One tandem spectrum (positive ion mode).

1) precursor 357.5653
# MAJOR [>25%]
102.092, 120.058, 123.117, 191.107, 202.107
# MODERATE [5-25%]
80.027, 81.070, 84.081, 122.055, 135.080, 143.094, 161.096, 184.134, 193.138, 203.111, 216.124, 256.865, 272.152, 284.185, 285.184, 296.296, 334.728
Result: Fragments with one fitting formula: 102.092 C5H12NO+, 84.081 C5H10N+, 81.070 C6H9+. Formula: undetermined. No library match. RT = 98 s

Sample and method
Sample origin: Mus musculus
MS platform: Q Exactive Plus
This injection: material: cells; strain: Neuro-2a; treatment: untreated control; dose: 0
Data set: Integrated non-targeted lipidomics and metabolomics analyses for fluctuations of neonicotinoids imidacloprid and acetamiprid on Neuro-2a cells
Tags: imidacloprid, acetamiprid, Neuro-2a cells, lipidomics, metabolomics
